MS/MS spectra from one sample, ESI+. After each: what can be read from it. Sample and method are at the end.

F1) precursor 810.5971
{"peak_mz": [125.0000,146.9820,184.0735,605.5511,606.5549,627.5324,628.5366,751.5248,752.5305,810.5993], "abundance": [4,42,100,18,7,27,11,9,4,4], "annotation": ["","C2H5NaO4P+","","C39H73O4+","","","","C41H77NaO8P+","","precursor"]}
Call: Composition C44H86NNaO8P+; not identified further. A better scan would help confirm this. Confidence 0.91. tR 1323 s.

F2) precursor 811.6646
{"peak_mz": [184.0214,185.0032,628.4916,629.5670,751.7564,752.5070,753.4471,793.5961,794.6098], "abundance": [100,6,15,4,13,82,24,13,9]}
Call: Tentative composition C47H92N2O6P+. A better scan would help confirm this. Much of the strong signal is not assigned to this ion. tR 1325 s.

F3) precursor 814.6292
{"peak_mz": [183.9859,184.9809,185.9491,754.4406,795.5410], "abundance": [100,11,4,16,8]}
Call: Tentative composition C46H89NO8P+. A better scan would help confirm this. tR 1326 s.

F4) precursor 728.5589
{"peak_mz": [337.2514,392.2603,710.5203], "abundance": [26,100,12], "annotation": ["","C26H34NO2+",""]}
Call: Likely the lipid PE 36:1 (C41H80NO8P, [M+H-H2O]+). A better scan would help confirm this. Confidence 0.76. tR 1328 s.

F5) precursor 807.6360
{"peak_mz": [146.9820,584.5773,624.5692,625.5735,748.5623,749.5672], "abundance": [13,3,100,11,30,4], "annotation": ["C2H5NaO4P+","","","","C42H80NNaO6P+",""]}
Call: Tentatively the lipid SM 40:2;O2 (C45H89N2O6P, [M+Na]+). Confidence 0.50. tR 1337 s.

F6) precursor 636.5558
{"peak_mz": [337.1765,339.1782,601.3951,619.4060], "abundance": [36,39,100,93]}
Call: Tentative composition C39H74NO5+. A better scan would help confirm this. Much of the strong signal is not assigned to this ion. tR 1340 s.

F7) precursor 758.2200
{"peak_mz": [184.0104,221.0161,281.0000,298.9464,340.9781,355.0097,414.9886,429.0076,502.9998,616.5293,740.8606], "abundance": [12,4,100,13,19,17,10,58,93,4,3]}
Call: Likely siloxane background ion. A better scan would help confirm this. Confidence 0.93. tR 1350 s.

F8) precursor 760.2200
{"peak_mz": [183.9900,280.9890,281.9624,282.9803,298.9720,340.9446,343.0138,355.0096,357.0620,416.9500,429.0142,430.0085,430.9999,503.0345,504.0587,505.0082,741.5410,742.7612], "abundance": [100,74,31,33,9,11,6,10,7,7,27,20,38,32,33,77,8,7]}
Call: Likely siloxane background ion. A better scan would help confirm this. Confidence 0.93. tR 1352 s.

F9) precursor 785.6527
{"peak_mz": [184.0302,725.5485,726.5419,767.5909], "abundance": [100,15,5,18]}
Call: Tentatively the lipid SM 40:2;O2 (C45H89N2O6P, [M+H]+). Confidence 0.53. tR 1354 s.

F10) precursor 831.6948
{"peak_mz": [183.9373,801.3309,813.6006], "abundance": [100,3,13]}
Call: Tentative composition C47H96N2O7P+. A better scan would help confirm this. Much of the strong signal is not assigned to this ion. tR 1355 s.

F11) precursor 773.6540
{"peak_mz": [184.0154,632.5356,755.5753], "abundance": [100,15,16], "annotation": ["C7H7NO3P+","C36H75NO5P+",""]}
Call: Likely the lipid PE-Cer 42:1;O2 (C44H89N2O6P, [M+H]+). A better scan would help confirm this. Confidence 0.74. tR 1357 s.

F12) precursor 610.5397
{"peak_mz": [255.3183,262.2340,283.2409,299.2250,311.2953,312.2971,313.2528,321.2660,337.2734,355.1199,367.3280,368.3169,550.3626,575.5243,591.5818,592.5922,593.5361,610.5374], "abundance": [4,1,23,2,4,2,4,3,1,3,1,11,1,2,2,3,2,100], "annotation": ["","","C21H31+","","C20H39O2+","","C22H33O+","C20H35NO2+•","C21H37O3+","","","C22H42NO3+","","","","","","precursor"]}
Call: Tentative composition C37H72NO5+. Confidence 0.57. tR 1358 s.

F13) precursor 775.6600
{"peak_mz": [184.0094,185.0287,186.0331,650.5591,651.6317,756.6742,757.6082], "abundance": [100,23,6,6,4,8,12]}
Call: Tentative composition C44H90N2O6P+. What was isolated is the M+2 isotope of that ion. tR 1363 s.

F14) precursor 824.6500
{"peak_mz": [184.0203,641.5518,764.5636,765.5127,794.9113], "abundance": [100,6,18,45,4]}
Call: Tentative composition C48H91NO7P+. A better scan would help confirm this. Much of the strong signal is not assigned to this ion. tR 1364 s.

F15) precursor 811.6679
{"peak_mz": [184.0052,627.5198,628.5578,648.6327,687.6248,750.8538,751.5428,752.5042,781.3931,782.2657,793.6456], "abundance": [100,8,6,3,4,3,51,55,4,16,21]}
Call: Tentative composition C47H92N2O6P+. A better scan would help confirm this. Much of the strong signal is not assigned to this ion. tR 1370 s.

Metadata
Organism: Homo sapiens
Instrument: LTQ Velos ETD
Study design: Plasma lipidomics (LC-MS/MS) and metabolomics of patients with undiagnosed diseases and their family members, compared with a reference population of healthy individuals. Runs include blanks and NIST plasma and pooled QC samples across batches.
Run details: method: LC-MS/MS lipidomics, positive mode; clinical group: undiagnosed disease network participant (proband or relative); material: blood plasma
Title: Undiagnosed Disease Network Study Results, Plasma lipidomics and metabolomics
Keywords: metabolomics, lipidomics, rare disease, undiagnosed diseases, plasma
